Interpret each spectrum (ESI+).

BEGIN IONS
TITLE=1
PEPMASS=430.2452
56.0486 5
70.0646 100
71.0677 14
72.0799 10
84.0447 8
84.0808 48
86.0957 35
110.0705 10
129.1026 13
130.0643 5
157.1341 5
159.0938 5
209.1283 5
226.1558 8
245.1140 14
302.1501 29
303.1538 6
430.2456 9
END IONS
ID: [M+H]+ of C22H31N5O4; a weak lead is NCCCCC(N)C(=O)N1CCCC1C(=O)NC(Cc1c[nH]c2ccccc12)C(=O)O or something close to it. Likely class: Carboxylic acids and derivatives. Confidence 0.64. Eluted at 6.4 min.
Candidates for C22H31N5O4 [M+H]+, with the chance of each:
0.64 NCCCCC(N)C(=O)N1CCCC1C(=O)NC(Cc1c[nH]c2ccccc12)C(=O)O
0.36 none of these

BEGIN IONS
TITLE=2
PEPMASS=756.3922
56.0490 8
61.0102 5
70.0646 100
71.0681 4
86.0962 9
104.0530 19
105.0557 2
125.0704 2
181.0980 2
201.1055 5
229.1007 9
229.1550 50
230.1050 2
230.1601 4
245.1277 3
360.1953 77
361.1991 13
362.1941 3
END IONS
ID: Fragments with one fitting formula: 86.0962 C5H12N+, 70.0646 C4H8N+, 56.0490 C3H6N+. Often a marker: 70.0646 (proline immonium); isomers are possible. Eluted at 7.8 min.

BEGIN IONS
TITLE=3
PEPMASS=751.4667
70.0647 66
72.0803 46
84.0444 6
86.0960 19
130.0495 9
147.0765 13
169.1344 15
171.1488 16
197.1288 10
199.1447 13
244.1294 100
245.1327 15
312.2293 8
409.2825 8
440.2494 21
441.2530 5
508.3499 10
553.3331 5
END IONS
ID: Fragments with one fitting formula: 86.0960 C5H12N+, 72.0803 C4H10N+, 70.0647 C4H8N+. Often a marker: 86.0960 (leucine or isoleucine immonium), 70.0647 (proline immonium); isomers are possible. Eluted at 8.7 min.

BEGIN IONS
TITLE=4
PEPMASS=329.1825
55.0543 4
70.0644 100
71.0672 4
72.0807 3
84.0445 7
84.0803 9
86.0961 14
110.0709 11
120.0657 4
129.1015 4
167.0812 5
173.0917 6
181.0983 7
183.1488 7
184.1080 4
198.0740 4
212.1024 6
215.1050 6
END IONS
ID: Best ion formula, uncertain: C14H25N4O5+. Confidence 0.60. Eluted at 5.6 min.
Candidates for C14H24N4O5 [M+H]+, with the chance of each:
0.14 Pro-Asn-Val, CC(C)C(NC(=O)C(CC(N)=O)NC(=O)C1CCCN1)C(=O)O
0.06 CC(C)C(NC(=O)CNC(=O)CNC(=O)C1CCCN1)C(=O)O
0.80 none of these

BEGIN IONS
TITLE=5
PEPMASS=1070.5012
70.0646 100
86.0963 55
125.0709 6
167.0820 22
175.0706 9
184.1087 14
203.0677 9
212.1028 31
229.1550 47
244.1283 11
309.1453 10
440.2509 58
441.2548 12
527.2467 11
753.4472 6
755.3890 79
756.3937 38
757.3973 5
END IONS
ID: Fragments with one fitting formula: 167.0820 C8H11N2O2+, 86.0963 C5H12N+, 70.0646 C4H8N+. Often a marker: 86.0963 (leucine or isoleucine immonium), 70.0646 (proline immonium); isomers are possible. Eluted at 8.4 min.

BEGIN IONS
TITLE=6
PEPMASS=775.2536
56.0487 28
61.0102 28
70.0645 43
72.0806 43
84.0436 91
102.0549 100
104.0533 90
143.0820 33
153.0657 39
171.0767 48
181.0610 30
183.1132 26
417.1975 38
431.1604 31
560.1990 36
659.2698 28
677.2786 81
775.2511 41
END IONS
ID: Neutral losses: H3PO4 to 677.2786. Fragments with one fitting formula: 171.0767 C7H11N2O3+, 102.0549 C4H8NO2+, 72.0806 C4H10N+. Eluted at 6.7 min.

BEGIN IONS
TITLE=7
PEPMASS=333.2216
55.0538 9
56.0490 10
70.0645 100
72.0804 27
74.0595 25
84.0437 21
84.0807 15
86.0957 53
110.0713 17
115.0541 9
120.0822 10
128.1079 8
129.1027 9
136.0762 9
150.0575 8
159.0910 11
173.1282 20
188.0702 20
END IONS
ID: Likely formula C15H29N3O5 ([M+H]+, ion C15H30N3O5+). What was isolated is the M+1 isotope of that ion. Confidence 0.70. Eluted at 7.0 min.

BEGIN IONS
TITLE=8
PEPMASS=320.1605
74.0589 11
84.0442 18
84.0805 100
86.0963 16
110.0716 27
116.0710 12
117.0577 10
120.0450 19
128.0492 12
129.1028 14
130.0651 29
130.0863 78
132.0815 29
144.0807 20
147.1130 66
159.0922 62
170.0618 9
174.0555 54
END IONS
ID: Best ion formula, uncertain: C16H22N3O4+. This spectrum alone may not be enough to confirm it. Confidence 0.56. Eluted at 5.7 min.

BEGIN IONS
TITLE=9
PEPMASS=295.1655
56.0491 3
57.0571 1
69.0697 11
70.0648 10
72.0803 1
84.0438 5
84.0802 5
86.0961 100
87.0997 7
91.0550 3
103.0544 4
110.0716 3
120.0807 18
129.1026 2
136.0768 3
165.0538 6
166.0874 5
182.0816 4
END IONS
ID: [M+H]+ of C15H22N2O4; probably H-Leu-Tyr-OH, CC(C)CC(N)C(=O)NC(Cc1ccc(O)cc1)C(=O)O or a near isomer. Likely class: Carboxylic acids and derivatives. Confidence 0.84. Eluted at 6.2 min.
Candidates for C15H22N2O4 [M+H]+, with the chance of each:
0.27 Ile-Tyr, CCC(C)C(N)C(=O)NC(Cc1ccc(O)cc1)C(=O)O
0.11 H-Leu-Tyr-OH, CC(C)CC(N)C(=O)NC(Cc1ccc(O)cc1)C(=O)O
0.62 none of these

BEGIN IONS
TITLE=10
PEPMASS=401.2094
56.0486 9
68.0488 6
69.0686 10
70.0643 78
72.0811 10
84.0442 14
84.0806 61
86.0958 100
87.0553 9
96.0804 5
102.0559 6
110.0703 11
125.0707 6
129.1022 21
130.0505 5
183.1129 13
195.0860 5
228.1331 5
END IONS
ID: Fragments with one fitting formula: 129.1022 C6H13N2O+, 84.0806 C5H10N+, 84.0442 C4H6NO+. Often a marker: 84.0806 (lysine or pipecolate immonium); isomers are possible. Eluted at 5.3 min.

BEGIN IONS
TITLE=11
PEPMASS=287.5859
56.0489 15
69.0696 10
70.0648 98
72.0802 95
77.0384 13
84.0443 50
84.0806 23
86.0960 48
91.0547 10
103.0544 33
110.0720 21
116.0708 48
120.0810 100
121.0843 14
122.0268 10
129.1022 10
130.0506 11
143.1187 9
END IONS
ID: Fragments with one fitting formula: 84.0443 C4H6NO+, 72.0802 C4H10N+, 70.0648 C4H8N+. Often a marker: 84.0443 (glutamate or glutamine fragment), 70.0648 (proline immonium); isomers are possible. Eluted at 5.9 min.

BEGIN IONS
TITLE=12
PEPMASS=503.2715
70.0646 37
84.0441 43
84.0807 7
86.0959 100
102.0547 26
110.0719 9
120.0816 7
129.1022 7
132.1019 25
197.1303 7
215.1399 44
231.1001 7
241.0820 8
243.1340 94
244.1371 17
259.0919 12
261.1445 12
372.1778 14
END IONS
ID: [M+H]+ of C22H38N4O9; a weak lead is CC(C)CC(N)C(=O)NC(CCC(=O)O)C(=O)NC(CCC(=O)O)C(=O)NC(CC(C)C)C(=O)O or something close to it. Likely class: Polypeptides. Confidence 0.52. Eluted at 7.7 min.
Candidates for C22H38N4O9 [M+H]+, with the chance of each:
0.34 CC(C)CC(N)C(=O)NC(CCC(=O)O)C(=O)NC(CCC(=O)O)C(=O)NC(CC(C)C)C(=O)O
0.66 none of these

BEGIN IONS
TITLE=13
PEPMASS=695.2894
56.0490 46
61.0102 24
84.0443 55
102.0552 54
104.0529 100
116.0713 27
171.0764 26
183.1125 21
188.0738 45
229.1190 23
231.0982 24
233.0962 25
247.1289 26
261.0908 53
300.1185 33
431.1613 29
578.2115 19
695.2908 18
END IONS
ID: Fragments with one fitting formula: 102.0552 C4H8NO2+, 84.0443 C4H6NO+, 56.0490 C3H6N+. Often a marker: 84.0443 (glutamate or glutamine fragment); isomers are possible. Eluted at 6.6 min.

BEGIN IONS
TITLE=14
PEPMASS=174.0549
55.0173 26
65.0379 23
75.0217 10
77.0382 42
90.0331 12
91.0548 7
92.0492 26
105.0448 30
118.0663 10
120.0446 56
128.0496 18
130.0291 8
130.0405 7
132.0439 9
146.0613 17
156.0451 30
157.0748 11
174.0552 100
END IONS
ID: Neutral losses: H2O to 156.0451, C2H2O to 132.0439, CH2O2 to 128.0496. Likely formula C10H7NO2 ([M+H]+, ion C10H8NO2+). Confidence 0.81. Eluted at 5.7 min.

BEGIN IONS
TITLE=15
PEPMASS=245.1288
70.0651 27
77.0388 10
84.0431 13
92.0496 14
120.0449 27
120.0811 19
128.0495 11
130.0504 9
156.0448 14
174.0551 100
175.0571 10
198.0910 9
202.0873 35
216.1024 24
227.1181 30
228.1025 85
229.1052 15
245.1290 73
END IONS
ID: Neutral losses: NH3 to 228.1025, H2O to 227.1181. Likely formula C14H16N2O2 ([M+H]+, ion C14H17N2O2+). Confidence 0.78. Eluted at 7.5 min.

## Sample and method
Organism: Pseudomonas aeruginosa
Acquired on: timsTOF Pro
Study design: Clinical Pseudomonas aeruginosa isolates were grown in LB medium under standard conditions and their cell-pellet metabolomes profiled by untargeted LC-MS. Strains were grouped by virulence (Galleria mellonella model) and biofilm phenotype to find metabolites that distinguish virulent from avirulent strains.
Time: grown to OD600 about 2
Method: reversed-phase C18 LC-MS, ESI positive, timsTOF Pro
Medium: LB medium
Strain: isolate F2030
Extract: methanol
Material: bacterial cell pellet
Dataset: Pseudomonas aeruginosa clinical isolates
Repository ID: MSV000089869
